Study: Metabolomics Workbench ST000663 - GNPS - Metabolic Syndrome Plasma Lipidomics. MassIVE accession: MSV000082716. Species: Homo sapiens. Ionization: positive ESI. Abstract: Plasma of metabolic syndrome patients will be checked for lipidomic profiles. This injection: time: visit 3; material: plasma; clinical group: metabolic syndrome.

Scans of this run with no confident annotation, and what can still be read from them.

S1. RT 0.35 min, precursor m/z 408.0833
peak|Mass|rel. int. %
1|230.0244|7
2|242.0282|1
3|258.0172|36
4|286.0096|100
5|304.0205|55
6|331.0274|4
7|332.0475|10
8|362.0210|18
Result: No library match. Ranked ion formulas (unconfirmed): C17H18N3O7S+, score 0.21.

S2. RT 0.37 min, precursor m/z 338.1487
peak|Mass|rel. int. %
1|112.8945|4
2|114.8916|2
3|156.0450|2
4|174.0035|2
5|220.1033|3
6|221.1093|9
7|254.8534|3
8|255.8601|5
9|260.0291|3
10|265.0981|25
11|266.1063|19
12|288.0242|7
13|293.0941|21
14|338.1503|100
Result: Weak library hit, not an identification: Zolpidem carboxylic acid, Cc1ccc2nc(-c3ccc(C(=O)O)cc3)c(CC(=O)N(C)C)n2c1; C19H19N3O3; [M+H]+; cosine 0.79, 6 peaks. Ranked ion formulas (unconfirmed): C19H20N3O3+, score 0.43.

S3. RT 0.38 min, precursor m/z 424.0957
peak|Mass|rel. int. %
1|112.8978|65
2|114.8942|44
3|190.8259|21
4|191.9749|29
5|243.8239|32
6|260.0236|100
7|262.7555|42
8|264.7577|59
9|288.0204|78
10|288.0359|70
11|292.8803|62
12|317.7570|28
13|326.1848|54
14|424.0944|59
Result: Ion formula probably C20H21ClNO7+. The selected precursor is its M+2 isotope peak.

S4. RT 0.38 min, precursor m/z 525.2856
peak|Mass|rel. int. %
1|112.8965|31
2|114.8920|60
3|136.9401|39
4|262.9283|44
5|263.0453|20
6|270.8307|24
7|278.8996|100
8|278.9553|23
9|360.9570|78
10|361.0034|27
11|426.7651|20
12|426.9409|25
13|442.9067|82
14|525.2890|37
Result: Ion formula probably C22H46NaO12+. Another ion of the same compound would help confirm this. Some main peaks are unassigned, so the spectrum may be mixed.

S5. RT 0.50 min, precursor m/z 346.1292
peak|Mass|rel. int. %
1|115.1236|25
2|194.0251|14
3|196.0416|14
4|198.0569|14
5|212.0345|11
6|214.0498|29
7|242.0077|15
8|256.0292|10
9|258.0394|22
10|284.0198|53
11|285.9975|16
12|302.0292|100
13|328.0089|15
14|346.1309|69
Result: Reads as metal adduct ion.

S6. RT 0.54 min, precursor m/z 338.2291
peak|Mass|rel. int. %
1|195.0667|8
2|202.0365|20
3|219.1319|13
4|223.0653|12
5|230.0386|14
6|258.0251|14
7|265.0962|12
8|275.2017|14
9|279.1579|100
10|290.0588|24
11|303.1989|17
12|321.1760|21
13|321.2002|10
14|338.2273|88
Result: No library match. Ranked ion formulas (unconfirmed): C19H32NO4+, score 0.10. Precursor loses C3H9N to 279.1579.

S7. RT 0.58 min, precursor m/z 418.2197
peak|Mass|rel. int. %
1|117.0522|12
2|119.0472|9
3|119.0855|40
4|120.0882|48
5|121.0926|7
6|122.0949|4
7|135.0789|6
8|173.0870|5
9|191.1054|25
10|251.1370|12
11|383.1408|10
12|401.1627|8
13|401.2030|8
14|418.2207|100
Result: Main product ions: 191.1054 C12H15O2+, 119.0855 C9H11+. Ion formula probably C23H32NO6+.

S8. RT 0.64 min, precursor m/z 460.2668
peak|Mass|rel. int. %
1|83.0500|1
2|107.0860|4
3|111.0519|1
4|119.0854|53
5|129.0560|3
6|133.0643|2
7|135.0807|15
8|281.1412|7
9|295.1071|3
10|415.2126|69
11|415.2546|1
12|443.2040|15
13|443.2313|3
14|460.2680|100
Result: Peaks explained: 415.2126 C24H31O6+, 135.0807 C9H11O+, 119.0854 C9H11+. Ion formula probably C26H38NO6+.

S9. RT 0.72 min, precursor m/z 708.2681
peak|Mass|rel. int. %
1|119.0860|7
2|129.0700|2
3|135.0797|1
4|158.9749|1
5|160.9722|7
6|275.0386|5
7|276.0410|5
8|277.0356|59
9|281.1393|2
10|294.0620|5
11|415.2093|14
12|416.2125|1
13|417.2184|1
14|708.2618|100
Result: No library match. Ranked ion formulas (unconfirmed): C30H46NO18+, score 0.57. Assuming C30H46NO18+: main product ions: 415.2093 C24H31O6+, 277.0356 C13H9O7+, 160.9722 C4HO7+, 119.0860 C9H11+.

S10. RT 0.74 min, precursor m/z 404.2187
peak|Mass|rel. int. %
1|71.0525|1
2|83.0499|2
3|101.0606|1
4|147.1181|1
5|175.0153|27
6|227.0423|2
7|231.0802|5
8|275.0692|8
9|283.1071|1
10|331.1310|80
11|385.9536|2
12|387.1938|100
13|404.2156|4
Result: Reads as metal adduct ion.

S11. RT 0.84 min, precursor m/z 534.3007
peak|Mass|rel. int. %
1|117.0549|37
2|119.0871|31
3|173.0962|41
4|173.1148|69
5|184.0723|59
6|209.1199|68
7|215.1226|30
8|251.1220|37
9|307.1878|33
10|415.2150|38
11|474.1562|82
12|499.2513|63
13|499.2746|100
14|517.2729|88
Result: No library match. No confident formula. Small ions: 117.0549 C5H9O3+.

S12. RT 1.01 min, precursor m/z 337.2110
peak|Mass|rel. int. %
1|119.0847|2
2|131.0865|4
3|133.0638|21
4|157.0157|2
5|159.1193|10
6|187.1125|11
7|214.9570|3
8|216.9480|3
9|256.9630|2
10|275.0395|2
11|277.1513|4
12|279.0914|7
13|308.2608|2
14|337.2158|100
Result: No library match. No confident formula. Small ions: 131.0865 C10H11+.

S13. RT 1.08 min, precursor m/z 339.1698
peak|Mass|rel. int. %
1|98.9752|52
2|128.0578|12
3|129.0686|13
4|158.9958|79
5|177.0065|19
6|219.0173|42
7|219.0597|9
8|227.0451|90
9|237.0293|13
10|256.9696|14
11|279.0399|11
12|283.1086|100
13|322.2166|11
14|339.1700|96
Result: Assigned ions: 283.1086 C16H15N2O3+, 227.0451 C12H7N2O3+. Ion formula probably C20H23N2O3+.

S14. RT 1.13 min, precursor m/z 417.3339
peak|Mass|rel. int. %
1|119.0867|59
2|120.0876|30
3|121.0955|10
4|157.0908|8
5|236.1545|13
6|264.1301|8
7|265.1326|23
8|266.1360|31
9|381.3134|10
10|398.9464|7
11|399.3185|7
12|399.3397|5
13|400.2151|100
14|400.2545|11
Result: Ion formula probably C27H45O3+.

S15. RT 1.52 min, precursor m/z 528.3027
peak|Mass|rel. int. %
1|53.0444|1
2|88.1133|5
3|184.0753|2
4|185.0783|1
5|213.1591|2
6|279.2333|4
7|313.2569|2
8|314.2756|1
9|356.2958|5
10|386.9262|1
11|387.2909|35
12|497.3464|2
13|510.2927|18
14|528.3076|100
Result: Ion formula probably C27H47NO7P+. A better scan would help confirm this.

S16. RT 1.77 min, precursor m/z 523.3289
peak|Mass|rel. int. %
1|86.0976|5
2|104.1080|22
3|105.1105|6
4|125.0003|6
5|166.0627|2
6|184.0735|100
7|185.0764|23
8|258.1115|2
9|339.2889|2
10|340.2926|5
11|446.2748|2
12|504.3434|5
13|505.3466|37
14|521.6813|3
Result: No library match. No confident formula. Small ions: 104.1080 C5H14NO+, 86.0976 C5H12N+. Often a marker: 104.1080 (choline); isomers are possible.

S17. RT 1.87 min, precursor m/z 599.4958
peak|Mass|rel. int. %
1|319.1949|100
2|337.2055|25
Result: Ion formula probably C34H67N2O6+. Another ion of the same compound would help confirm this.

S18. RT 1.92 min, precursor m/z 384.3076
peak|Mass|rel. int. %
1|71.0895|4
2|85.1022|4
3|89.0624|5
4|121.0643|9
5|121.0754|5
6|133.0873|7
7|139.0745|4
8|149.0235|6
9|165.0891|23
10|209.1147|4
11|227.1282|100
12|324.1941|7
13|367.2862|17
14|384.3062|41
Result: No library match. Ranked ion formulas (unconfirmed): C22H42NO4+, score 0.35.

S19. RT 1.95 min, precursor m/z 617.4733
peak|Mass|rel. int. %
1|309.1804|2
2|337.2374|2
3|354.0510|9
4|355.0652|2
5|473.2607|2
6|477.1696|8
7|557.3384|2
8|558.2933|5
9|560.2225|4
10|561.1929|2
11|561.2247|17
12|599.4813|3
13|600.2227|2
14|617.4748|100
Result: Ion formula probably C36H66NaO6+. Another ion of the same compound would help confirm this.

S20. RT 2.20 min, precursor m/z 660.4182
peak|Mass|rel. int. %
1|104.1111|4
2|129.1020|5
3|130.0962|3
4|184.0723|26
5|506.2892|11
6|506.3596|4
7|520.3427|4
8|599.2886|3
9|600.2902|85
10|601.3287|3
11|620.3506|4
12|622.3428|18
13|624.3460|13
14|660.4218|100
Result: Ion formula probably C32H64NNaO9P+. Another ion of the same compound would help confirm this.

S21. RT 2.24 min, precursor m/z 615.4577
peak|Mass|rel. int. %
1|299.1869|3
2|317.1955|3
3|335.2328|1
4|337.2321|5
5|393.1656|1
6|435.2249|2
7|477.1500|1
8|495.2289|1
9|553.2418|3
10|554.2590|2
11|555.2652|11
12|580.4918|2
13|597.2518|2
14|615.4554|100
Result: Composition C36H64NaO6+; not identified further. Another ion of the same compound would help confirm this.

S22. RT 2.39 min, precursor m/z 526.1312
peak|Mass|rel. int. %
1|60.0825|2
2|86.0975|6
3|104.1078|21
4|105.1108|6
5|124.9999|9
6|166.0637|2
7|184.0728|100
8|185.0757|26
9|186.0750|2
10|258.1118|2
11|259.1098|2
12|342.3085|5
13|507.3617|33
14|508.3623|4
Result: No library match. No confident formula. Small ions: 104.1078 C5H14NO+, 86.0975 C5H12N+. Often a marker: 104.1078 (choline); isomers are possible.

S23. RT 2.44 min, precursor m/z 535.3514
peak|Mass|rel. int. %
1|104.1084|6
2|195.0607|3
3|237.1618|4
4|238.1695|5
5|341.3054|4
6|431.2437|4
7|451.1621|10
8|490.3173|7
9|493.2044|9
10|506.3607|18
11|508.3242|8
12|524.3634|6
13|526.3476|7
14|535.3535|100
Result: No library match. No confident formula.

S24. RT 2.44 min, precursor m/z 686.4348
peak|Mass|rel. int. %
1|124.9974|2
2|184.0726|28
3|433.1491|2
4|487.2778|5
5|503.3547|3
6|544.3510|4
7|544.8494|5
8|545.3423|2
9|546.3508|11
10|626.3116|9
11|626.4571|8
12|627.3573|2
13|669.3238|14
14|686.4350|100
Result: A weak lead: PS 30:2, C36H66NO10P, [M+H-H2O]+.

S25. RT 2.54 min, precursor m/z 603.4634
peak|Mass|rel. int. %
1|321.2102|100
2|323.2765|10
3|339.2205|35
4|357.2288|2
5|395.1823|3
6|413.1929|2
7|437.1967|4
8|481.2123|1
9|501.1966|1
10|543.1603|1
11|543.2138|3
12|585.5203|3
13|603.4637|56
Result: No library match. Ranked ion formulas (unconfirmed): C34H67O6S+, score 0.09.

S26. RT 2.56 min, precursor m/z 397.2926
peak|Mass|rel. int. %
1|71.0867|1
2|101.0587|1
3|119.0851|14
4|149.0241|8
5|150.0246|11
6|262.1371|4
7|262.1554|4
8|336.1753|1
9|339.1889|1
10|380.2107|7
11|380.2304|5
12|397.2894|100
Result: Ion formula probably C21H42NaO5+. Another ion of the same compound would help confirm this.

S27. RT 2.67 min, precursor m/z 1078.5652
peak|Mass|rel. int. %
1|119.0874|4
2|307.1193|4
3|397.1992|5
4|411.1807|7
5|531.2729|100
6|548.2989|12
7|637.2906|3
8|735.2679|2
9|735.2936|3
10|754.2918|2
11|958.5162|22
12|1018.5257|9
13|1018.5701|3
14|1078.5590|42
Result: Ion formula probably C66H80NO12+. Another ion of the same compound would help confirm this. Some main peaks are unassigned, so the spectrum may be mixed.

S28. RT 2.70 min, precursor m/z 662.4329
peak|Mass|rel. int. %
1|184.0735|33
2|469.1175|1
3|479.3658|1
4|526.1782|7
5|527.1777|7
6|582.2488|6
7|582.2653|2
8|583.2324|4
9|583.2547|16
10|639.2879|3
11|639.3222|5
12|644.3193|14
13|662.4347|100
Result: Ion formula probably C34H65NO9P+. A better scan would help confirm this.

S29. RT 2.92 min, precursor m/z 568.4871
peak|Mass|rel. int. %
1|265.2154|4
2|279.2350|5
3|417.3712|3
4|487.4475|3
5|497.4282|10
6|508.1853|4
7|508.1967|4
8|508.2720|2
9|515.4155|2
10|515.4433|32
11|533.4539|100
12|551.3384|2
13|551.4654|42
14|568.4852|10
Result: Peaks explained: 551.4654 C34H63O5+, 533.4539 C34H61O4+, 515.4433 C34H59O3+. Ion formula probably C34H66NO5+.
